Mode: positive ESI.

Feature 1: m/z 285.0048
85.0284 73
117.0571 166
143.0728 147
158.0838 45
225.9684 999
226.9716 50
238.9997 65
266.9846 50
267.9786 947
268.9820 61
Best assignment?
Precursor loses NH3 to 267.9786. Fragments with one fitting formula: 85.0284 C4H5O2+. Formula candidates: C5H10N4O6PS+ (score 0.09, explains 63%). Observed at 3.8 min.

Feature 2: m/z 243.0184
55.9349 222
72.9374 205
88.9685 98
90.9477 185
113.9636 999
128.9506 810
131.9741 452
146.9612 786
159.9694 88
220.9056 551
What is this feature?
Reads as inorganic or metal-containing ion. Estimated probability 0.80. Observed at 3.8 min.

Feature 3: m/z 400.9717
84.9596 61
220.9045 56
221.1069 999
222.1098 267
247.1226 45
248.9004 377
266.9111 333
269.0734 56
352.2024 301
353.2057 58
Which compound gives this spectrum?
Formula candidates: C16H15BrKN2OS+ (score 0.10, explains 57%). Observed at 3.9 min.

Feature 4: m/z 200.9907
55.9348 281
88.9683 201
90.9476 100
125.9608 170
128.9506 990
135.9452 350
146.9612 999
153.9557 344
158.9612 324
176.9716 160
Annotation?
Reads as inorganic or metal-containing ion. Estimated probability 0.80. Observed at 4.0 min.

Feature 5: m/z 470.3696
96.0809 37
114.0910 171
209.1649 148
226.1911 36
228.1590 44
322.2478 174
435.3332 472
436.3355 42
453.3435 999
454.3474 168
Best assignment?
Tentatively O=C1CCCCCNC(=O)CCCCCNC(=O)CCCCCNC(=O)CCCCCN1 (C24H44N4O4, [M+NH4]+). Estimated probability 0.61. Observed at 4.2 min.
Structure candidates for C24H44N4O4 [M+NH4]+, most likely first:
- O=C1CCCCCNC(=O)CCCCCNC(=O)CCCCCNC(=O)CCCCCN1 (61%)
- other (39%)
Assigned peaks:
- 114.0910: C6H12NO+
- 209.1649: C12H21N2O+
- 228.1590: C12H22NO3+
- 322.2478: C18H32N3O2+
- 435.3332: C24H43N4O3+ (loss of H2O + NH3)
- 453.3435: C24H45N4O4+ (loss of NH3)

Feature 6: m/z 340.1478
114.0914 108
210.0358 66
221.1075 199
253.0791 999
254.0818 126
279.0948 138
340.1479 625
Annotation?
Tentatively Quetiapine Hydroxy Impurity, OCCN1CCN(C2=Nc3ccccc3Sc3ccccc32)CC1 (C19H21N3OS, [M+H]+). Likely class: Benzothiazepines. Estimated probability 0.70. Observed at 4.2 min.
Structure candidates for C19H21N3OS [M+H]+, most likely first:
- Quetiapine Hydroxy Impurity, OCCN1CCN(C2=Nc3ccccc3Sc3ccccc32)CC1 (70%)
- [CH2-][S+]1C2=C(C=C=C2)C(N2CCN(CCO)CC2)=Nc2ccccc21 (in silico) (3%)
- other (27%)
Assigned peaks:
- 114.0914: C6H12NO+
- 221.1075: C15H13N2+
- 253.0791: C15H13N2S+ (loss of C4H9NO)
- 279.0948: C17H15N2S+ (loss of C2H7NO)
- 340.1479: C19H22N3OS+ (precursor)

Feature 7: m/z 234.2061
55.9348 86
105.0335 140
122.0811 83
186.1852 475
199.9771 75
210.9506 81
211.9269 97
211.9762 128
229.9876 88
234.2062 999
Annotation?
C12H28NO3+; most likely C12H27NO3 as [M+H]+. No structure assigned. Observed at 4.2 min.

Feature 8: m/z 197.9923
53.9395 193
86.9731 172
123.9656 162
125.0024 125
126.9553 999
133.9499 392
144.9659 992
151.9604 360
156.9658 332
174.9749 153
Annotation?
Reads as inorganic or metal-containing ion. Estimated probability 0.80. Observed at 4.2 min.

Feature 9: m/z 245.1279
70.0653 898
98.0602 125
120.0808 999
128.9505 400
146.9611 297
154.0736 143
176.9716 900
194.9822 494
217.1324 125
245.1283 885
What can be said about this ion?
Tentatively cyclo(L-Phe-D-Pro), O=C1NC(Cc2ccccc2)C(=O)N2CCCC12 or a related isomer (C14H16N2O2, [M+H]+). Observed at 4.3 min.

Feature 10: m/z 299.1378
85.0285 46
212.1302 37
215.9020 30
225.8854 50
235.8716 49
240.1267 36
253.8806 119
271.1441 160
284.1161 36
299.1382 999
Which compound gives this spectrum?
Precursor loses CO to 271.1441. Fragments with one fitting formula: 85.0285 C4H5O2+. Observed at 4.3 min.

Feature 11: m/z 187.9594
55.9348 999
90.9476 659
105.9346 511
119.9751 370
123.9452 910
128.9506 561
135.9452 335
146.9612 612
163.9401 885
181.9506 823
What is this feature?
Reads as inorganic or metal-containing ion. Estimated probability 0.80. Observed at 4.4 min.

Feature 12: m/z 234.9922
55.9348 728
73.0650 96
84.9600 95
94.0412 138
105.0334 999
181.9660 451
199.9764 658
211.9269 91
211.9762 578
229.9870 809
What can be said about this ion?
Reads as inorganic or metal-containing ion. Estimated probability 0.80. Observed at 4.4 min.

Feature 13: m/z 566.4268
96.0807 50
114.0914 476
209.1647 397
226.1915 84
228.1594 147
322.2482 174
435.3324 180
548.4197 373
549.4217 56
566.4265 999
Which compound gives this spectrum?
Tentatively O=C1CCCCCNC(=O)CCCCCNC(=O)CCCCCNC(=O)CCCCCNC(=O)CCCCCN1 (C30H55N5O5, [M+H]+). Estimated probability 0.57. Observed at 4.4 min.
Structure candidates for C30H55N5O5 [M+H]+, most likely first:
- O=C1CCCCCNC(=O)CCCCCNC(=O)CCCCCNC(=O)CCCCCNC(=O)CCCCCN1 (57%)
- other (43%)
Assigned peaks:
- 96.0807: C6H10N+
- 114.0914: C6H12NO+
- 209.1647: C12H21N2O+
- 226.1915: C12H24N3O+
- 228.1594: C12H22NO3+
- 322.2482: C18H32N3O2+
- 435.3324: C24H43N4O3+
- 566.4265: C30H56N5O5+ (precursor)

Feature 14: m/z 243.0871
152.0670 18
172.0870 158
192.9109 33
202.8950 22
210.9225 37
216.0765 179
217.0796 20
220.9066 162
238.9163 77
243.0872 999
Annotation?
Tentative composition C12H11N4O2+. A better scan would help confirm this. Observed at 4.6 min.

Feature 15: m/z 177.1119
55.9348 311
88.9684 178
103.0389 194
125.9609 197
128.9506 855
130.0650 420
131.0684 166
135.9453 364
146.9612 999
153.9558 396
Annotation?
Reads as inorganic or metal-containing ion. Estimated probability 0.80. Observed at 4.6 min.

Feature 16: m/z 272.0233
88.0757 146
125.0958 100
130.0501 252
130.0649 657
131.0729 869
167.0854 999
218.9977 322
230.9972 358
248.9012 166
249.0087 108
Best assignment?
Fragments with one fitting formula: 130.0649 C9H8N+, 130.0501 C5H8NO3+. Often a marker: 130.0649 (indole methylene); isomers are possible. Observed at 4.6 min.

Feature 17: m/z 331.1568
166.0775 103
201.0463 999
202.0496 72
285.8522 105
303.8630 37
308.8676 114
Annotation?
Likely 2-[4-[(4-chlorophenyl)-phenylmethyl]piperazin-1-yl]ethanol, OCCN1CCN(C(c2ccccc2)c2ccc(Cl)cc2)CC1 (C19H23ClN2O, [M+H]+). Likely class: Benzene and substituted derivatives. Estimated probability 0.72. Observed at 4.8 min.
Structure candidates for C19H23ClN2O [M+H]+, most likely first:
- 2-[4-[(4-chlorophenyl)-phenylmethyl]piperazin-1-yl]ethanol, OCCN1CCN(C(c2ccccc2)c2ccc(Cl)cc2)CC1 (72%)
- other (28%)
Assigned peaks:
- 166.0775: C13H10+•
- 201.0463: C13H10Cl+ from *C(c1ccccc1)c1ccc(Cl)cc1

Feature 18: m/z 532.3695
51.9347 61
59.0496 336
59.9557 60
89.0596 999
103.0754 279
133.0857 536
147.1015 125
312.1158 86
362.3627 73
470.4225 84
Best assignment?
C24H54NO11+; most likely C24H50O11 as [M+NH4]+. No structure assigned. Likely class: Organooxygen compounds. Estimated probability 0.87. Observed at 4.8 min.
Structure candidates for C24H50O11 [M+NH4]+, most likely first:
- COCCOCCOCCOCCOCCOCCOCCOCCOCCOCCOC(C)C (17%)
- other (83%)
Assigned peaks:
- 59.0496: C3H7O+
- 89.0596: C4H9O2+
- 103.0754: C5H11O2+
- 133.0857: C6H13O3+
- 147.1015: C7H15O3+

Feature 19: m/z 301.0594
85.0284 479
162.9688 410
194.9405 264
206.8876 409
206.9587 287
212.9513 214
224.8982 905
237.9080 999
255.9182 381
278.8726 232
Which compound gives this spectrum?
Reads as inorganic or metal-containing ion. Estimated probability 0.80. Observed at 4.9 min.

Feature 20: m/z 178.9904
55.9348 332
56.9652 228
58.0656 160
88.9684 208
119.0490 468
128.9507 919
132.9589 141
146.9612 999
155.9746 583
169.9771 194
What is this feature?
Reads as inorganic or metal-containing ion. Estimated probability 0.80. Observed at 4.9 min.

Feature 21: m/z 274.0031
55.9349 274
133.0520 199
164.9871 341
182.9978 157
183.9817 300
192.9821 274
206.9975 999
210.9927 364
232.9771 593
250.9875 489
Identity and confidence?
Probably not a sample metabolite as such: iron adduct ion, FeC11H10N2O3+. Estimated probability 0.86. Observed at 5.0 min.

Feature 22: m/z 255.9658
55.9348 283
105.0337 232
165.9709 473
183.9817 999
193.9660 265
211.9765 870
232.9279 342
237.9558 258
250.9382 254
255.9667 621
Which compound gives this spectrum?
Reads as inorganic or metal-containing ion. Estimated probability 0.80. Observed at 5.0 min.

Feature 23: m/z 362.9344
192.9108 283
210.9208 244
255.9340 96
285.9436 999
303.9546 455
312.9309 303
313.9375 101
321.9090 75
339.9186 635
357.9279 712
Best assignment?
Reads as inorganic or metal-containing ion. Estimated probability 0.80. Observed at 5.0 min.

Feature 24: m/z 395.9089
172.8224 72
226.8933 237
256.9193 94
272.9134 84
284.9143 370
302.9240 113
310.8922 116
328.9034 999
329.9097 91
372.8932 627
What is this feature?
Reads as inorganic or metal-containing ion. Estimated probability 0.80. Observed at 5.0 min.

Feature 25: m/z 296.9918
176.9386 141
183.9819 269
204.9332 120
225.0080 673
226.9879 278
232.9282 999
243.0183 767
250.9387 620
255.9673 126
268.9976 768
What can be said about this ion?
Reads as inorganic or metal-containing ion. Estimated probability 0.80. Observed at 5.0 min.

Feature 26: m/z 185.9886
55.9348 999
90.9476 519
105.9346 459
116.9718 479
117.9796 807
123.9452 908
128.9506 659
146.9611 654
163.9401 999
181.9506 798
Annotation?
Reads as inorganic or metal-containing ion. Estimated probability 0.80. Observed at 5.0 min.

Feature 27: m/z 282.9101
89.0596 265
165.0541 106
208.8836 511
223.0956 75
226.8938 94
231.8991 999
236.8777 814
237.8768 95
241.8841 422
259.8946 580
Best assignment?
Reads as inorganic or metal-containing ion. Estimated probability 0.80. Observed at 5.0 min.

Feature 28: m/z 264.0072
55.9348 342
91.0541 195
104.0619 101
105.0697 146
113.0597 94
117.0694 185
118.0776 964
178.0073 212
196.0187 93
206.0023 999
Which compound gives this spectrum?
Probably not a sample metabolite as such: iron adduct ion, FeC11H12O4+. Estimated probability 0.73. Observed at 5.1 min.

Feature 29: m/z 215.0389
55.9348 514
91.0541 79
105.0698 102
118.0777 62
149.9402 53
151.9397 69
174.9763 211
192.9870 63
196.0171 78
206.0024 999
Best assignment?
Fragments with one fitting formula: 105.0698 C8H9+, 91.0541 C7H7+. Observed at 5.1 min.

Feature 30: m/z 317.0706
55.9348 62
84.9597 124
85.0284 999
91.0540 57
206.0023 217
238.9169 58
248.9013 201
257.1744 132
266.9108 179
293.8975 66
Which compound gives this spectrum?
Fragments with one fitting formula: 91.0540 C7H7+, 85.0284 C4H5O2+. Observed at 5.1 min.

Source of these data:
Sample origin: Homo sapiens
Acquired on: Q Exactive
Preparation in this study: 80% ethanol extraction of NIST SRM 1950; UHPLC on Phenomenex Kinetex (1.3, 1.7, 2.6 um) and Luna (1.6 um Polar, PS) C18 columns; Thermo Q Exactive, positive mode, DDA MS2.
Extract: 80% ethanol
Material: serum (NIST SRM 1950)
Method: Luna 1.6 um C18 PS
Dose: dilution factor 1
Title: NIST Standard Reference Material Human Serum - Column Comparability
